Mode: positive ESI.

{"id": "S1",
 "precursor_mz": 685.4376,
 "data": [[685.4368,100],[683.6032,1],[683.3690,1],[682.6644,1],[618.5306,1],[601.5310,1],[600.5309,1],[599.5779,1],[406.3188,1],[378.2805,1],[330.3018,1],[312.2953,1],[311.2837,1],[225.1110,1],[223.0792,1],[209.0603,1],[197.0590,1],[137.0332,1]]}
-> The ion is C42H63NaO4P+. This ion alone may not settle the call. It comes off at 8.0 min.

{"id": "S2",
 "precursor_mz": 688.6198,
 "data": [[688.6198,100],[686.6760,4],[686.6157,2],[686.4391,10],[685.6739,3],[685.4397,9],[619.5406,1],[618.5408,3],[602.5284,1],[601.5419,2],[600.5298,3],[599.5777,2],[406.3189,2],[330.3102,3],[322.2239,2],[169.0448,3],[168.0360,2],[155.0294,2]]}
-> Likely inorganic or metal-containing ion. A better scan would help confirm this. It comes off at 7.9 min.

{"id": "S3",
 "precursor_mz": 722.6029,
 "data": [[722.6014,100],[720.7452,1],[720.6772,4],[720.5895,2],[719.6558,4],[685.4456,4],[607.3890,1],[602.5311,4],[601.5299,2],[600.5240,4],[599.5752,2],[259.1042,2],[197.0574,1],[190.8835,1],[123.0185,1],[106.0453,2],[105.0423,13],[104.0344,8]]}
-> By mass alone: 123.0185 C5H3N2O2+, 104.0344 C3H6NO3+. It comes off at 7.0 min.

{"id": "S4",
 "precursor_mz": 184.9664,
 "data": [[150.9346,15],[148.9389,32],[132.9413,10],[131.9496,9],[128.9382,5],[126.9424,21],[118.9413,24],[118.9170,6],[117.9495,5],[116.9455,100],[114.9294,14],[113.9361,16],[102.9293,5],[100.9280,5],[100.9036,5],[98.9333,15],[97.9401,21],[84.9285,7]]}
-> Likely inorganic or metal-containing ion. It comes off at 9.8 min.

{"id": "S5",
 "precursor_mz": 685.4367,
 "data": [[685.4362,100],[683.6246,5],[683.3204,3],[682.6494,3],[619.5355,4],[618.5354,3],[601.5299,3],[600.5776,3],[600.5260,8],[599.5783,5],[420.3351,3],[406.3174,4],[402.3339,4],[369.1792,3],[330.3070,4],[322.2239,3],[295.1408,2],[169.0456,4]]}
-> The ion is C42H63NaO4P+. This ion alone may not settle the call. It comes off at 8.5 min.

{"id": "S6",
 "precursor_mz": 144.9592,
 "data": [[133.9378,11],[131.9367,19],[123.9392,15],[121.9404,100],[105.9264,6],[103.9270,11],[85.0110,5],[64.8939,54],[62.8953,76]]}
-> Likely inorganic or metal-containing ion. It comes off at 9.5 min.

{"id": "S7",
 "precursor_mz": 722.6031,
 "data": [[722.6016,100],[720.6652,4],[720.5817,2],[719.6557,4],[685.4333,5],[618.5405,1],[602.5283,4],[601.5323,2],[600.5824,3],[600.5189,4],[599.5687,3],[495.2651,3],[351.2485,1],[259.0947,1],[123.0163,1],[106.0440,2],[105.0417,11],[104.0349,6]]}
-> Unknown. It comes off at 7.5 min.

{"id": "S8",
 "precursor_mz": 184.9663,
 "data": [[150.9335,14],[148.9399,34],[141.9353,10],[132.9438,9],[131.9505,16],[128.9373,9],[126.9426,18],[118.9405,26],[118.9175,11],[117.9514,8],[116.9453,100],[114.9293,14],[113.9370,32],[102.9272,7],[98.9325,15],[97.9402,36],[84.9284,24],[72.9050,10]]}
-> Likely inorganic or metal-containing ion. It comes off at 9.9 min.

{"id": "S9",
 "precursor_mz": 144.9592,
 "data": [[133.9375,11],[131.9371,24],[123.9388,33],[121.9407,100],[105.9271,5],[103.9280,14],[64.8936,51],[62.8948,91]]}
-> Likely inorganic or metal-containing ion. It comes off at 8.2 min.

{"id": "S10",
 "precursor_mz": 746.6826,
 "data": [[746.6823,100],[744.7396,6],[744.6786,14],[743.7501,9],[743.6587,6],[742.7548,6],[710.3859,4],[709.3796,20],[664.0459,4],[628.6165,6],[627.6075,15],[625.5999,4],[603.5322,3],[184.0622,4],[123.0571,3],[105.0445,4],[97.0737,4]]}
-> Ion formula probably C51H88NO2+. A better scan would help confirm this. It comes off at 6.2 min.

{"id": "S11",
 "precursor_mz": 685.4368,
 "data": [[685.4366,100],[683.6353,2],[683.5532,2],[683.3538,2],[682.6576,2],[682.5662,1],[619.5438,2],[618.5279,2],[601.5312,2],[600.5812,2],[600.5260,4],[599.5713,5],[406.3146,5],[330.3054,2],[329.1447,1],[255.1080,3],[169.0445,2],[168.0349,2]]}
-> The ion is C42H63NaO4P+. This ion alone may not settle the call. It comes off at 7.9 min.

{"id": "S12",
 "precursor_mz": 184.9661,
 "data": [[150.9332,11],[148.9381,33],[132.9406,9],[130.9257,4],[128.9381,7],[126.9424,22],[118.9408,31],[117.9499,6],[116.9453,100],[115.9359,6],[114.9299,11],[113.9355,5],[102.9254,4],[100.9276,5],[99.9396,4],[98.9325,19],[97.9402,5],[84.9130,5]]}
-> Likely inorganic or metal-containing ion. It comes off at 9.7 min.

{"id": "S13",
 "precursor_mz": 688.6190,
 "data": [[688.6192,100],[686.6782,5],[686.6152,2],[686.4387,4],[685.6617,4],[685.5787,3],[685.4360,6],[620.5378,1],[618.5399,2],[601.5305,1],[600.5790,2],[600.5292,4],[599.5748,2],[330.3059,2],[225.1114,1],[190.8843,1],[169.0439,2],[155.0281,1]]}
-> Likely inorganic or metal-containing ion. A better scan would help confirm this. It comes off at 7.3 min.

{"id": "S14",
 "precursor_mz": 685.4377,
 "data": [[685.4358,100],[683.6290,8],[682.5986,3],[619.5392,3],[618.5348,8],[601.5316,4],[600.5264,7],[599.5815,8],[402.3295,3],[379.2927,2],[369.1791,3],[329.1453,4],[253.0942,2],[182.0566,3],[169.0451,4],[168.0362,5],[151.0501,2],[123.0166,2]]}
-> The ion is C42H63NaO4P+. This ion alone may not settle the call. It comes off at 8.7 min.

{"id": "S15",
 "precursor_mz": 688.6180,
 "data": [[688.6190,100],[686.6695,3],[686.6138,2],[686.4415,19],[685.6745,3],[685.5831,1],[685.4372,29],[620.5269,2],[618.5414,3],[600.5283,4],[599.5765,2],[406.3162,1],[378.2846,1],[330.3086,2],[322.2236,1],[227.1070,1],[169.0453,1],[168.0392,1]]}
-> Likely inorganic or metal-containing ion. A better scan would help confirm this. It comes off at 7.9 min.

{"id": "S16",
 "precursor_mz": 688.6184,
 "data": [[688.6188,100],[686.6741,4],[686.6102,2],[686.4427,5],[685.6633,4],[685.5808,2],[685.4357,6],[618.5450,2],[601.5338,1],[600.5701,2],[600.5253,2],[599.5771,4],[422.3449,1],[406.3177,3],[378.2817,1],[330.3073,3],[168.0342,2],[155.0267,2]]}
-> Likely inorganic or metal-containing ion. A better scan would help confirm this. It comes off at 7.4 min.

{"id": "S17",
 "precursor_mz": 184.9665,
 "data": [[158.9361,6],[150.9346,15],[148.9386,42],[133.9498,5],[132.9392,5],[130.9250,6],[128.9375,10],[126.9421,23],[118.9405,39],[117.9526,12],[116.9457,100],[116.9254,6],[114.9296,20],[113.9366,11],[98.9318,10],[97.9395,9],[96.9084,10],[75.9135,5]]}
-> Likely inorganic or metal-containing ion. It comes off at 9.7 min.

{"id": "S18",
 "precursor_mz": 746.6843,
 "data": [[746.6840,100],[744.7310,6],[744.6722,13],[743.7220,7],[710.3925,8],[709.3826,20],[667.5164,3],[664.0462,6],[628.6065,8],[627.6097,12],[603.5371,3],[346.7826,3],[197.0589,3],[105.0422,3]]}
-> Ion formula probably C51H88NO2+. A better scan would help confirm this. It comes off at 6.2 min.

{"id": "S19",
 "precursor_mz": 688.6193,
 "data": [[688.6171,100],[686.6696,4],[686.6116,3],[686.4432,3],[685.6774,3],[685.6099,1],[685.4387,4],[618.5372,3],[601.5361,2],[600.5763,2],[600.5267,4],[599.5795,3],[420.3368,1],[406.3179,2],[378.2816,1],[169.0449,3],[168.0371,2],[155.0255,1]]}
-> Likely inorganic or metal-containing ion. A better scan would help confirm this. It comes off at 7.3 min.

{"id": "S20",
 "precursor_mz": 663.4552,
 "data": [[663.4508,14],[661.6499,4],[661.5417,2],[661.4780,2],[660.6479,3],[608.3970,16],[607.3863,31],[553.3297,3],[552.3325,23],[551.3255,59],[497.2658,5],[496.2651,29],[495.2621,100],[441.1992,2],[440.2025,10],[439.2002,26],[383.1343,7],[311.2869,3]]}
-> The ion is C42H64O4P+. A better scan would help confirm this. It comes off at 8.1 min.

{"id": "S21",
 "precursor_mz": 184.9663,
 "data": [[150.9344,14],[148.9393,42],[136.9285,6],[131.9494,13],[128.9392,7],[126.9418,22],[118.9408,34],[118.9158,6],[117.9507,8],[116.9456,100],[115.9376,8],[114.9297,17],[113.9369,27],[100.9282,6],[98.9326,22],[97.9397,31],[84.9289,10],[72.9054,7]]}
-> Likely inorganic or metal-containing ion. It comes off at 9.9 min.

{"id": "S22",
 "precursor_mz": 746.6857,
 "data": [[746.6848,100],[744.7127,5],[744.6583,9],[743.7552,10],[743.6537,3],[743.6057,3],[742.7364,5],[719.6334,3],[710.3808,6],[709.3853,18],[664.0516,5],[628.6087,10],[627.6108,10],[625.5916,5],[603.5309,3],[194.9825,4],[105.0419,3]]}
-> Ion formula probably C51H88NO2+. A better scan would help confirm this. It comes off at 6.3 min.

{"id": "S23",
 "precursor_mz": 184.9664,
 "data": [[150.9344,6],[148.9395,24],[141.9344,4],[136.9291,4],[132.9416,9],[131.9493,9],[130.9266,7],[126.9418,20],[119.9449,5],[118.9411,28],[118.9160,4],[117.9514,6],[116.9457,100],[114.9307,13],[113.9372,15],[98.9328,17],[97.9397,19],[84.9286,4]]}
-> Likely inorganic or metal-containing ion. It comes off at 9.9 min.

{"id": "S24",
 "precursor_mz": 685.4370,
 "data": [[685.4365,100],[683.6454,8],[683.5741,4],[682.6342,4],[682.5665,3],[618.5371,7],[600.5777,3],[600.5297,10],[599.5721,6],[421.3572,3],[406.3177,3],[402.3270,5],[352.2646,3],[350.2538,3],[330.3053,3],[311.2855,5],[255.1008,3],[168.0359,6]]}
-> The ion is C42H63NaO4P+. This ion alone may not settle the call. It comes off at 8.6 min.

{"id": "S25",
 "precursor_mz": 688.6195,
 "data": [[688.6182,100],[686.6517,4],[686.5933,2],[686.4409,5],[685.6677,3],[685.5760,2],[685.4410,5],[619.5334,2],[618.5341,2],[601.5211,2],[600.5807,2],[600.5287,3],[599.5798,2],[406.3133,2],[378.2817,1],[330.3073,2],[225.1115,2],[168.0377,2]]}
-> Likely inorganic or metal-containing ion. A better scan would help confirm this. It comes off at 7.4 min.

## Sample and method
Acquired on: impact HD
Run details: run type: pooled QC
Study: Moorena bouillonii extracts
MassIVE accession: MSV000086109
